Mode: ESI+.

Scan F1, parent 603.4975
8–33 %: 133.101 [C10H13+], 139.112 [C9H15O+], 123.117 [C9H15+], 119.085 [C9H11+], 107.086 [C8H11+], 71.086 [C5H11+], 97.101 [C7H13+], 159.117 [C12H15+], 135.117 [C10H15+], 137.132 [C10H17+], 145.102 [C11H13+], 83.086 [C6H11+], 147.117 [C11H15+], 55.055 [C4H7+], 125.096 [C8H13O+], 57.070 [C4H9+], 173.133 [C13H17+], 131.085 [C10H11+], 105.070 [C8H9+], 149.133 [C11H17+], 171.117 [C13H15+] | > 33 %: 81.070 [C6H9+], 95.086 [C7H11+], 67.055 [C5H7+], 69.070 [C5H9+], 93.070 [C7H9+], 109.101 [C8H13+], 121.101
-> Best ion formula, uncertain: C38H67O5+. Observed at 6.0 min.

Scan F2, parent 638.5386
8–33 %: 69.070 [C5H9+], 107.086 [C8H11+], 123.117 [C9H15+], 135.117 [C10H15+], 279.231 [C18H31O2+], 137.133 [C10H17+], 119.086 [C9H11+], 133.101 [C10H13+], 147.117 [C11H15+], 83.086 [C6H11+], 173.132 [C13H17+], 149.133 [C11H17+], 97.101 [C7H13+], 161.133 [C12H17+], 145.102 [C11H13+], 261.221 [C18H29O+], 159.117 [C12H15+], 585.488 [C38H65O4+ loss of 2 H2O + NH3], 105.070 [C8H9+], 131.086 [C10H11+], 447.347 | > 33 %: 95.086 [C7H11+], 81.070 [C6H9+], 109.101 [C8H13+], 67.055 [C5H7+], 307.263 [C20H35O2+], 121.101, 93.070 [C7H9+]
-> C38H72NO6+; most likely C38H68O6 as [M+NH4]+. No structure assigned. Observed at 6.0 min.

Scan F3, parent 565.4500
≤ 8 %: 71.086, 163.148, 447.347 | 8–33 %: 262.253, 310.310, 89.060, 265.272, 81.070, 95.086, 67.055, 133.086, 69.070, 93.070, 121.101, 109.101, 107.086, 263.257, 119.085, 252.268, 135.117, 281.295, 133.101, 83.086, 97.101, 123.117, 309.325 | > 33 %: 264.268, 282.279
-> Best ion formula, uncertain: C34H61O6+. A better scan would help confirm this. Some main peaks are unassigned, so the spectrum may be mixed. Observed at 6.0 min.

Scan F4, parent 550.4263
≤ 8 %: 121.101, 109.101 [C8H13+], 147.117 [C11H15+], 83.086 [C6H11+], 386.378 [C27H48N+ loss of C9H8O3], 67.055 [C5H7+], 93.070 [C7H9+], 180.102 [C10H14NO2+], 107.085 [C8H11+], 264.269 [C18H34N+], 165.055 [C9H9O3+], 119.085 [C9H11+], 57.070 [C4H9+], 164.070 [C9H10NO2+], 123.117 [C9H15+], 97.101 [C7H13+], 135.117 [C10H15+], 161.132 [C12H17+], 139.112 [C9H15O+], 133.101 [C10H13+], 105.070 [C8H9+] | 8–33 %: 95.086 [C7H11+], 81.070 [C6H9+], 133.028 [C8H5O2+], 165.078 [C9H11NO2+•], 137.060 [C8H9O2+], 69.070 [C5H9+] | > 33 %: 550.426 [C36H56NO3+ (precursor)]
-> Best ion formula, uncertain: C36H56NO3+. Observed at 6.0 min.

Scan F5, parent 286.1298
≤ 8 %: 230.141 [C12H16N5+ loss of C2O2], 229.132, 215.083, 228.089 [C11H10N5O+ loss of C3H6O], 187.086, 212.108, 240.102, 259.140, 214.123 | 8–33 %: 215.118 [C13H15N2O+ loss of CHN3O], 257.128 [C13H15N5O+•], 229.097 [C13H13N2O2+ loss of CH3N3], 201.102 [C12H13N2O+ loss of C2H3N3O], 216.126, 245.126 | > 33 %: 244.120 [C12H14N5O+ loss of C2H2O], 286.129 [C14H16N5O2+ (precursor)], 258.136 [C13H16N5O+ loss of CO], 243.113
-> Best ion formula, uncertain: C14H16N5O2+. Observed at 6.1 min.
Chance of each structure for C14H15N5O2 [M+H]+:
  Taniplon, COc1nc2nc(-c3noc(C)n3)cn2c2c1CCCC2 (20%)
  none of these (80%)

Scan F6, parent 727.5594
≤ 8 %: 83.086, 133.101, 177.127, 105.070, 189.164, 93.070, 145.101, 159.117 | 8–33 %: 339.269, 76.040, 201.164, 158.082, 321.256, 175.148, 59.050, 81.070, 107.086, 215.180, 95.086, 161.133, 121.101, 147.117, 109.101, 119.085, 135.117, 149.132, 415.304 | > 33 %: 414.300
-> Small ions: 161.133 C12H17+, 158.082 C7H12NO3+, 149.132 C11H17+, 147.117 C11H15+, 135.117 C10H15+, 133.101 C10H13+, 119.085 C9H11+, 109.101 C8H13+, 107.086 C8H11+, 105.070 C8H9+, 95.086 C7H11+, 93.070 C7H9+, 83.086 C6H11+, 81.070 C6H9+, 76.040 C2H6NO2+, 59.050 C3H7O+. Observed at 6.1 min.

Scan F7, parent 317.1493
≤ 8 %: 255.149, 95.086, 152.071, 245.128, 102.091 | 8–33 %: 271.144 [C16H19N2O2+ loss of CH2O2], 289.154 [C16H21N2O3+ loss of CO], 317.149 [C17H21N2O4+ (precursor)] | > 33 %: 257.128 [C15H17N2O2+ loss of C2H4O2], 229.134 [C14H17N2O+ loss of C3H4O3], 299.139 [C17H19N2O3+ loss of H2O]
-> C17H21N2O4+; most likely C17H20N2O4 as [M+H]+. No structure assigned. Observed at 6.1 min.
Chance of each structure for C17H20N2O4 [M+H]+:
  CCC1=C(C)C(=O)NC1=Cc1[nH]c(C=O)c(CCC(=O)O)c1C (in silico) (11%)
  CCC1=C(C)C(=Cc2[nH]c(C=O)c(CCC(=O)O)c2C)NC1=O (in silico) (5%)
  none of these (84%)

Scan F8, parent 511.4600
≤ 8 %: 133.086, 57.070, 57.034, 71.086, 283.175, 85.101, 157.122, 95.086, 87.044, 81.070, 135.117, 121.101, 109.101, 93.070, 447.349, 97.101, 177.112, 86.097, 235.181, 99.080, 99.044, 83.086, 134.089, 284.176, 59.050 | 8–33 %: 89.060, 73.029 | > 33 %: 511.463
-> Small ions: 135.117 C10H15+, 109.101 C8H13+, 97.101 C7H13+, 95.086 C7H11+, 93.070 C7H9+, 89.060 C4H9O2+, 87.044 C4H7O2+, 86.097 C5H12N+, 85.101 C6H13+, 83.086 C6H11+, 81.070 C6H9+, 73.029 C3H5O2+, 71.086 C5H11+, 59.050 C3H7O+, 57.070 C4H9+, 57.034 C3H5O+. Observed at 6.2 min.

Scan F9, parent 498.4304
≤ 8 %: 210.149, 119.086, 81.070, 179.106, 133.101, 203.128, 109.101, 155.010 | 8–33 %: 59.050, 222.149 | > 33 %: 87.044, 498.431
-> Candidate ion formulas, none certain: C33H56NO2+ (score 0.76, explains 84%). Assuming C33H56NO2+: assigned ions: 222.149 C13H20NO2+, 210.149 C12H20NO2+, 119.086 C9H11+, 87.044 C4H7O2+, 81.070 C6H9+, 59.050 C3H7O+. Observed at 6.2 min.

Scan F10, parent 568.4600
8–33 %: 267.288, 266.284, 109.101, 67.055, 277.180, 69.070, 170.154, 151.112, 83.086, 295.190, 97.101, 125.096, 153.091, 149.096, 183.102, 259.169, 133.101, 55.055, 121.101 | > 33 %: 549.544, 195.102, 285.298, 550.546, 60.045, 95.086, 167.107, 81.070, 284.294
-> Small ions: 151.112 C10H15O+, 133.101 C10H13+, 109.101 C8H13+, 97.101 C7H13+, 95.086 C7H11+, 83.086 C6H11+, 81.070 C6H9+, 69.070 C5H9+, 67.055 C5H7+, 60.045 C2H6NO+, 55.055 C4H7+. Observed at 6.2 min.

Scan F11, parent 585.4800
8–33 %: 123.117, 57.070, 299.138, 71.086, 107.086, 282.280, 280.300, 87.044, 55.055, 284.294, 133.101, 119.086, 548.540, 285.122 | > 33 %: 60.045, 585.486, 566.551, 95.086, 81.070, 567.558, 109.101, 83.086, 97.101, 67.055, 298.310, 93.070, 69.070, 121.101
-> Small ions: 133.101 C10H13+, 123.117 C9H15+, 119.086 C9H11+, 109.101 C8H13+, 107.086 C8H11+, 97.101 C7H13+, 95.086 C7H11+, 93.070 C7H9+, 87.044 C4H7O2+, 83.086 C6H11+, 81.070 C6H9+, 71.086 C5H11+, 69.070 C5H9+, 67.055 C5H7+, 60.045 C2H6NO+, 57.070 C4H9+, 55.055 C4H7+. Observed at 6.2 min.

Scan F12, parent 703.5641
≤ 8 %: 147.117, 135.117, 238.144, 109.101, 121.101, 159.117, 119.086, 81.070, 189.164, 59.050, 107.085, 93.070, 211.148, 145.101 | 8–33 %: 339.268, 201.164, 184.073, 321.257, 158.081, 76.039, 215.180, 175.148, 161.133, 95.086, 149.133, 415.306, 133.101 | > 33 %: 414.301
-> Small ions: 161.133 C12H17+, 159.117 C12H15+, 149.133 C11H17+, 147.117 C11H15+, 135.117 C10H15+, 133.101 C10H13+, 119.086 C9H11+, 109.101 C8H13+, 95.086 C7H11+, 81.070 C6H9+, 76.039 C2H6NO2+, 59.050 C3H7O+. Observed at 6.3 min.

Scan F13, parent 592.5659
≤ 8 %: 55.055 [C4H7+], 466.236 | 8–33 %: 109.101 [C8H13+], 310.310 [C20H40NO+], 69.070 [C5H9+], 97.101 [C7H13+], 83.086 [C6H11+], 343.165, 67.055 [C5H7+], 121.101, 123.117 [C9H15+], 575.560, 292.300 [C20H38N+], 303.169, 167.094 [C9H13NO2+•], 302.303, 57.070 [C4H9+], 556.545 [C38H70NO+ loss of 2 H2O], 107.085 [C8H11+] | > 33 %: 574.556 [C38H72NO2+ loss of H2O], 284.294 [C18H38NO+], 301.154, 266.284 [C18H36N+], 95.085 [C7H11+], 81.070 [C6H9+], 180.102 [C10H14NO2+], 60.045 [C2H6NO+], 344.174
-> Best ion formula, uncertain: C38H74NO3+. Observed at 6.3 min.

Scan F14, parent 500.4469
≤ 8 %: 59.050 [C3H7O+], 95.085 [C7H11+], 81.070 [C6H9+], 109.101, 83.086, 69.070, 410.931, 302.350, 88.047, 161.133, 97.101, 63.000 | 8–33 %: 87.044 [C4H7O2+], 114.091 [C6H12NO+], 424.395 [C30H50N+ loss of C3H8O2], 443.407 | > 33 %: 442.405 [C30H52NO+ loss of C3H6O], 500.446 [C33H58NO2+ (precursor)]
-> C33H58NO2+; most likely C33H57NO2 as [M+H]+. No structure assigned. Observed at 6.4 min.

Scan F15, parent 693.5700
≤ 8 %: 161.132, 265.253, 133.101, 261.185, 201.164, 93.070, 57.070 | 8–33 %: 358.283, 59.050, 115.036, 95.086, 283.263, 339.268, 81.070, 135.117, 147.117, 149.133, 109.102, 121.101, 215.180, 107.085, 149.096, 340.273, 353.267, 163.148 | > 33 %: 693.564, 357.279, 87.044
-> Small ions: 163.148 C12H19+, 161.132 C12H17+, 149.133 C11H17+, 147.117 C11H15+, 135.117 C10H15+, 133.101 C10H13+, 109.102 C8H13+, 107.085 C8H11+, 95.086 C7H11+, 93.070 C7H9+, 87.044 C4H7O2+, 81.070 C6H9+, 59.050 C3H7O+, 57.070 C4H9+. Observed at 6.6 min.

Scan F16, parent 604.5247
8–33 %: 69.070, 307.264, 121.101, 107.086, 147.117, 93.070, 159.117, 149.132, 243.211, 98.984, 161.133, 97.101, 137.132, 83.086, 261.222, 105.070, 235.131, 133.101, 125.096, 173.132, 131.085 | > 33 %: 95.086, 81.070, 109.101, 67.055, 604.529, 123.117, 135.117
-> Candidate ion formulas, none certain: C37H70N3OS+ (score 0.08, explains 96%). Small ions: 173.132 C13H17+, 161.133 C12H17+, 159.117 C12H15+, 149.132 C11H17+, 147.117 C11H15+, 137.132 C10H17+, 135.117 C10H15+, 133.101 C10H13+, 131.085 C10H11+, 123.117 C9H15+, 109.101 C8H13+, 107.086 C8H11+, 105.070 C8H9+, 97.101 C7H13+, 95.086 C7H11+, 93.070 C7H9+, 83.086 C6H11+, 81.070 C6H9+, 69.070 C5H9+, 67.055 C5H7+. Observed at 6.6 min.

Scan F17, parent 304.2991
≤ 8 %: 113.060, 57.070 [C4H9+], 71.086 [C5H11+], 83.086, 126.091 | 8–33 %: 80.050 [C5H6N+], 180.102 | > 33 %: 304.299 [C21H38N+ (precursor)]
-> Tentatively Cetylpyridinium, CCCCCCCCCCCCCCCC[n+]1ccccc1 or a related isomer (C21H38N, [M]+). Likely class: Pyridines and derivatives. Observed at 6.6 min.
Chance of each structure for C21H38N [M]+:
  Cetylpyridinium, CCCCCCCCCCCCCCCC[n+]1ccccc1 (69%)
  none of these (31%)

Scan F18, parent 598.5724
≤ 8 %: 121.102, 59.050 [C3H7O+], 282.278 [C18H36NO+] | 8–33 %: 60.045 [C2H6NO+], 298.310 [C19H40NO+], 280.300 [C19H38N+], 71.086 [C5H11+], 83.086 [C6H11+], 109.101 [C8H13+], 133.086, 562.555 [C37H72NO2+ loss of 2 H2O], 85.101 [C6H13+], 312.327 [C20H42NO+], 69.070 [C5H9+], 180.102, 67.055 [C5H7+], 97.101 [C7H13+], 278.284 [C19H36N+], 135.117 [C10H15+], 55.055 [C4H7+], 294.315 [C20H40N+] | > 33 %: 580.567 [C37H74NO3+ loss of H2O], 73.029 [C3H5O2+], 200.164 [C11H22NO2+], 89.060, 81.070 [C6H9+], 95.086 [C7H11+], 57.070 [C4H9+]
-> C37H76NO4+; most likely C37H75NO4 as [M+H]+. No structure assigned. Likely class: Sphingolipids. Observed at 6.6 min.

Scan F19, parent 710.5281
≤ 8 %: 93.070 [C7H9+], 71.086 [C5H11+], 95.086 [C7H11+], 379.259, 187.074, 317.176, 81.070, 151.075, 253.800, 359.893, 67.054, 123.080, 57.071 | 8–33 %: 98.022 [C2H5NNaO2+], 189.091 [C12H13O2+], 455.298, 436.283 [C26H39NNaO3+], 59.050 [C3H7O+] | > 33 %: 454.293 [C26H41NNaO4+], 710.526 [C42H73NNaO6+ (precursor)]
-> C42H73NNaO6+; most likely C42H73NO6 as [M+Na]+. No structure assigned. Observed at 6.7 min.
Chance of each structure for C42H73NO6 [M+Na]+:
  CCCCCCCCCCCCCCCC(=O)OC1CCC2(C)C(CCC3C2CC(O)C2(C)C(C(C)CCC(=O)NCC(=O)O)CCC32)C1 (39%)
  CCCCCCCCCCCCCCCC(=O)OC1CC2C(CCC3CC(O)CCC32C)C2CCC(C(C)CCC(=O)NCC(=O)O)C12C (in silico) (4%)
  CCCCCCCCCCCCCCCC(=O)OC1CC2CC(O)CCC2(C)C2CCC3(C)C(C(C)CCC(=O)NCC(=O)O)CCC3C12 (in silico) (4%)
  none of these (53%)

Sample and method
Species: Homo sapiens
Acquired on: Q Exactive
Study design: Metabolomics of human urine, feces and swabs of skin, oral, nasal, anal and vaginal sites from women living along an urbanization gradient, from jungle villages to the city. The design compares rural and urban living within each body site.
Run details: material: feces; method: C18 positive ESI, Q Exactive; clinical group: healthy; extract: ethanol-water (9:1)
Title: Amerindians UrbanizationGradient
